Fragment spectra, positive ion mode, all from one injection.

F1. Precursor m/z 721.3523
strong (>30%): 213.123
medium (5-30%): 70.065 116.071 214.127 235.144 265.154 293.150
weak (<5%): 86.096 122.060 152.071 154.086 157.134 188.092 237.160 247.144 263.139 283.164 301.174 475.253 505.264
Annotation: By mass alone: 116.071 C5H10NO2+, 70.065 C4H8N+. Elutes at 0.7 min.

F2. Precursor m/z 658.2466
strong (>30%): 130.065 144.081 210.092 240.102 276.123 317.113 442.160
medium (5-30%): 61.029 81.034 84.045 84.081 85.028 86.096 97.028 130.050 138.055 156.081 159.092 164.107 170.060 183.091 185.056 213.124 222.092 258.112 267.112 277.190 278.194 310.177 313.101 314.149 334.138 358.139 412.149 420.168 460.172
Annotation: By mass alone: 164.107 C10H14NO+, 159.092 C10H11N2+, 156.081 C11H10N+, 144.081 C10H10N+, 138.055 C7H8NO2+, 130.065 C9H8N+, 130.050 C5H8NO3+, 97.028 C5H5O2+, 86.096 C5H12N+, 85.028 C4H5O2+, 84.081 C5H10N+, 84.045 C4H6NO+, 81.034 C5H5O+, 61.029 C2H5O2+. Elutes at 0.9 min.

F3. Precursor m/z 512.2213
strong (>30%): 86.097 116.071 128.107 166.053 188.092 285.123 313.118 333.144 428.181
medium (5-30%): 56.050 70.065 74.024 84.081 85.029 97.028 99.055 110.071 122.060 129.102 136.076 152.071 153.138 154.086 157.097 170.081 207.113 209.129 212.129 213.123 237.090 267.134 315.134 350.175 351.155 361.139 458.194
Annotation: By mass alone: 170.081 C8H12NO3+, 157.097 C7H13N2O2+, 154.086 C8H12NO2+, 153.138 C9H17N2+, 152.071 C8H10NO2+, 136.076 C8H10NO+, 129.102 C6H13N2O+, 128.107 C7H14NO+, 122.060 C7H8NO+, 116.071 C5H10NO2+, 110.071 C5H8N3+, 99.055 C4H7N2O+, 97.028 C5H5O2+, 86.097 C5H12N+, 85.029 C4H5O2+, 84.081 C5H10N+, 74.024 C2H4NO2+, 70.065 C4H8N+, 56.050 C3H6N+. Candidate ion formulas, none certain: C27H34N3O5S+, score 0.20. Elutes at 0.7 min.

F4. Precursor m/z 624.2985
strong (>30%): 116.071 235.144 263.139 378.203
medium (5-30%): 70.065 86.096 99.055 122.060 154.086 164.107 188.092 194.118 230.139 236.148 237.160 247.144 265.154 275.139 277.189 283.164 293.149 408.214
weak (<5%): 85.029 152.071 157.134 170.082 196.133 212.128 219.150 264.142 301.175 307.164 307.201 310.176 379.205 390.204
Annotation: By mass alone: 164.107 C10H14NO+, 154.086 C8H12NO2+, 122.060 C7H8NO+, 116.071 C5H10NO2+, 99.055 C4H7N2O+, 86.096 C5H12N+, 70.065 C4H8N+. Elutes at 0.7 min.

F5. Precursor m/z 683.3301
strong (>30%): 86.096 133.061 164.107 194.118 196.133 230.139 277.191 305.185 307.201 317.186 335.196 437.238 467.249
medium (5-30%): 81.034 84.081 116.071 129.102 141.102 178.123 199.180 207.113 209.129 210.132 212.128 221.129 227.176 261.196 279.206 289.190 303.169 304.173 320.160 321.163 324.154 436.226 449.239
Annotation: By mass alone: 164.107 C10H14NO+, 141.102 C7H13N2O+, 129.102 C6H13N2O+, 116.071 C5H10NO2+, 86.096 C5H12N+, 84.081 C5H10N+, 81.034 C5H5O+. Elutes at 0.7 min.

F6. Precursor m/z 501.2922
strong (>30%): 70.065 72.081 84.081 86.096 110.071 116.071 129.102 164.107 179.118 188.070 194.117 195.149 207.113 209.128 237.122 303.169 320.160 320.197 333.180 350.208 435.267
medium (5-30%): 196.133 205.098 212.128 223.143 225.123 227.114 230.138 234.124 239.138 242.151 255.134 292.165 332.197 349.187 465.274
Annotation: By mass alone: 164.107 C10H14NO+, 129.102 C6H13N2O+, 116.071 C5H10NO2+, 110.071 C5H8N3+, 86.096 C5H12N+, 84.081 C5H10N+, 72.081 C4H10N+, 70.065 C4H8N+. Elutes at 0.8 min.

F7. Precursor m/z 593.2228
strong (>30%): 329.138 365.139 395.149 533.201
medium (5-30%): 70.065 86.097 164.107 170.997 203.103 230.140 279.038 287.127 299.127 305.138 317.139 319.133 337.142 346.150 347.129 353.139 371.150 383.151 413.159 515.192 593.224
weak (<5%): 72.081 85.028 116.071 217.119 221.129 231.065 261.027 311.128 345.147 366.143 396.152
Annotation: Neutral losses: C2H4O2 to 533.201, C6H12O6 to 413.159. By mass alone: 164.107 C10H14NO+, 86.097 C5H12N+, 70.065 C4H8N+. Elutes at 0.8 min.

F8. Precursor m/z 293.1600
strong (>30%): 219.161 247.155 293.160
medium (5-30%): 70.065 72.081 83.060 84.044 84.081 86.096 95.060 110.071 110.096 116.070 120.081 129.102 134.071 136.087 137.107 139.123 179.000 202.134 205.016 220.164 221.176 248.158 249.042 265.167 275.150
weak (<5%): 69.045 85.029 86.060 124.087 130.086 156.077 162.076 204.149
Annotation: Ion C14H21N4O3+, likely [M+H]+ of C14H20N4O3; structure open. Elutes at 0.7 min.
Fragment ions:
- 293.160 = C14H21N4O3+ precursor
- 275.150 = C14H19N4O2+ (loss of H2O)
- 265.167 = C13H21N4O2+ (loss of CO)
- 247.155 = C13H19N4O+ (loss of CH2O2)
- 221.176 = C12H21N4+ (loss of C2O3)
- 219.161 = C12H19N4+ (loss of C2H2O3)
- 204.149 = C12H18N3+ (loss of C2H3NO3)
- 202.134 = C12H16N3+ (loss of C2H5NO3)
- 139.123 = C8H15N2+
- 137.107 = C8H13N2+
- 136.087 = C7H10N3+
- 134.071 = C7H8N3+
- 129.102 = C6H13N2O+
- 120.081 = C8H10N+
- 116.070 = C5H10NO2+
- 110.096 = C7H12N+
- 110.071 = C5H8N3+
- 95.060 = C5H7N2+
- 86.096 = C5H12N+
- 84.081 = C5H10N+
- 84.044 = C4H6NO+
- 83.060 = C4H7N2+
- 72.081 = C4H10N+
- 70.065 = C4H8N+
- 69.045 = C3H5N2+

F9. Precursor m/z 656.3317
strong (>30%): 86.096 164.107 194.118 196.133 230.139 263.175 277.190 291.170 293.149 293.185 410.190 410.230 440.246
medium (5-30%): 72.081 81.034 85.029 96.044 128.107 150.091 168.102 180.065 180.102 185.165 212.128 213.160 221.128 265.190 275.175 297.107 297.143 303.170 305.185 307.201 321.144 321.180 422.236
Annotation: By mass alone: 168.102 C9H14NO2+, 164.107 C10H14NO+, 150.091 C9H12NO+, 128.107 C7H14NO+, 96.044 C5H6NO+, 86.096 C5H12N+, 85.029 C4H5O2+, 81.034 C5H5O+, 72.081 C4H10N+. Elutes at 0.7 min.

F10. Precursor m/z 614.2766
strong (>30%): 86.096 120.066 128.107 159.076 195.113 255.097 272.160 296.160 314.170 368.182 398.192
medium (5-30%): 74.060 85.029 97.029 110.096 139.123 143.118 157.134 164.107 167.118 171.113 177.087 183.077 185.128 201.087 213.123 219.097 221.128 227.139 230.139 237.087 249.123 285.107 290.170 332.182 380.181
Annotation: Neutral losses: C12H20O10 to 290.170. By mass alone: 171.113 C8H15N2O2+, 167.118 C9H15N2O+, 164.107 C10H14NO+, 159.076 C6H11N2O3+, 157.134 C8H17N2O+, 143.118 C7H15N2O+, 139.123 C8H15N2+, 128.107 C7H14NO+, 120.066 C4H10NO3+, 110.096 C7H12N+, 97.029 C5H5O2+, 86.096 C5H12N+, 85.029 C4H5O2+, 74.060 C3H8NO+. Candidate ion formulas, none certain: C24H44N3O15+, score 0.10. Elutes at 0.6 min.

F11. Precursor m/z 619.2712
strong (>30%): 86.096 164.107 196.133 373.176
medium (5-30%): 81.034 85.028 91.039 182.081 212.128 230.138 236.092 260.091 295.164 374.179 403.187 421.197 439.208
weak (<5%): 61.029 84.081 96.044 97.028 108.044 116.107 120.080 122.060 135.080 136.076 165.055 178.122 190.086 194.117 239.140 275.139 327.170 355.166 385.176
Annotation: Neutral losses: C12H20O10 to 295.164. By mass alone: 164.107 C10H14NO+, 91.039 C3H7O3+, 86.096 C5H12N+, 85.028 C4H5O2+, 81.034 C5H5O+. Elutes at 0.6 min.

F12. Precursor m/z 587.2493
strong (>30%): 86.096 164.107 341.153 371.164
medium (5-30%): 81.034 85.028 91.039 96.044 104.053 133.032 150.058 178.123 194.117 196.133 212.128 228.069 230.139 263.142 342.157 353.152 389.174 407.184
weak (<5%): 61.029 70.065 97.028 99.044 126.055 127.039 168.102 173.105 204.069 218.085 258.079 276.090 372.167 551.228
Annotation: By mass alone: 164.107 C10H14NO+, 96.044 C5H6NO+, 91.039 C3H7O3+, 86.096 C5H12N+, 85.028 C4H5O2+, 81.034 C5H5O+. Candidate ion formulas, none certain: C32H35N4O7+, score 0.10. Elutes at 0.9 min.

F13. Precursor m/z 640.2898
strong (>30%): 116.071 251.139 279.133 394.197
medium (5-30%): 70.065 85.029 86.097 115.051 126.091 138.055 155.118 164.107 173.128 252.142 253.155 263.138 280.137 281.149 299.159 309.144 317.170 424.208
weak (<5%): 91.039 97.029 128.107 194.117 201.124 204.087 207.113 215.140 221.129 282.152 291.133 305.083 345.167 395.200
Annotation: By mass alone: 173.128 C8H17N2O2+, 164.107 C10H14NO+, 155.118 C8H15N2O+, 138.055 C7H8NO2+, 126.091 C7H12NO+, 116.071 C5H10NO2+, 86.097 C5H12N+, 85.029 C4H5O2+, 70.065 C4H8N+. Candidate ion formulas, none certain: C30H46N3O10S+, score 0.12. Elutes at 0.7 min.

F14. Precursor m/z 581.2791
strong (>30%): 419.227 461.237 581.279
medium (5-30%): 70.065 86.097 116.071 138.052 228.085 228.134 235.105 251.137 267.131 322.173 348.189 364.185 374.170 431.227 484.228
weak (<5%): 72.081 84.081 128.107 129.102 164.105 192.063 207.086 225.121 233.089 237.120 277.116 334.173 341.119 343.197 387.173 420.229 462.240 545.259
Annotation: Ion C25H42N4NaO10+, likely [M+Na]+ of C25H42N4O10; structure open. Elutes at 0.6 min.
Fragment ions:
- 581.279 = C25H42N4NaO10+ precursor
- 419.227 = C19H32N4NaO5+
- 374.170 = C19H27NaO6+•
- 364.185 = C16H27N3NaO5+
- 348.189 = C16H27N3NaO4+
- 341.119 = C11H21N2O10+
- 334.173 = C15H25N3NaO4+
- 322.173 = C14H25N3NaO4+
- 277.116 = C12H18N2NaO4+
- 267.131 = C11H20N2NaO4+
- 251.137 = C11H20N2NaO3+
- 237.120 = C10H18N2NaO3+
- 235.105 = C10H16N2NaO3+
- 233.089 = C10H14N2NaO3+
- 228.134 = C10H18N3O3+
- 228.085 = C8H15NNaO5+
- 225.121 = C9H18N2NaO3+
- 207.086 = C8H15O6+
- 192.063 = C8H11NNaO3+
- 164.105 = C8H15NNaO+
- 138.052 = C5H9NNaO2+
- 129.102 = C6H13N2O+
- 128.107 = C7H14NO+
- 116.071 = C5H10NO2+
- 86.097 = C5H12N+
- 84.081 = C5H10N+
- 72.081 = C4H10N+
- 70.065 = C4H8N+

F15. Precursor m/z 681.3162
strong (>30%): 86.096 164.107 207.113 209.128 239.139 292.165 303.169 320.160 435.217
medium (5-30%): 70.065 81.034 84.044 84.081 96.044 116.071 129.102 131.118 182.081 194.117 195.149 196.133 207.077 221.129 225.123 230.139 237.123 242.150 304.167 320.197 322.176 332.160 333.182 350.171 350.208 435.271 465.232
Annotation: By mass alone: 164.107 C10H14NO+, 131.118 C6H15N2O+, 129.102 C6H13N2O+, 116.071 C5H10NO2+, 96.044 C5H6NO+, 86.096 C5H12N+, 84.081 C5H10N+, 84.044 C4H6NO+, 81.034 C5H5O+, 70.065 C4H8N+. Elutes at 0.8 min.

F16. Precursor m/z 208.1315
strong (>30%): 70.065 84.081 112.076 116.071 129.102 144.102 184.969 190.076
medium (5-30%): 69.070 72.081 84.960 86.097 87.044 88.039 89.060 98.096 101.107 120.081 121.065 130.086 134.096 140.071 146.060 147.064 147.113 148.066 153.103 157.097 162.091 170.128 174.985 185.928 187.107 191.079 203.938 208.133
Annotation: By mass alone: 153.103 C8H13N2O+, 144.102 C7H14NO2+, 140.071 C7H10NO2+, 134.096 C9H12N+, 130.086 C6H12NO2+, 121.065 C8H9O+, 120.081 C8H10N+, 116.071 C5H10NO2+, 112.076 C6H10NO+, 101.107 C5H13N2+, 98.096 C6H12N+, 89.060 C4H9O2+, 88.039 C3H6NO2+, 87.044 C4H7O2+, 86.097 C5H12N+, 84.081 C5H10N+, 72.081 C4H10N+, 70.065 C4H8N+, 69.070 C5H9+. Elutes at 0.8 min.

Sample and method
Source: Homo sapiens
MS platform: Q Exactive
Study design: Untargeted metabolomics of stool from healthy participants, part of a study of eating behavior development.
Method: C18 RP-UHPLC, Q Exactive, positive mode
Material: stool
Extract: ethanol-water (9:1)
Clinical group: healthy
Study: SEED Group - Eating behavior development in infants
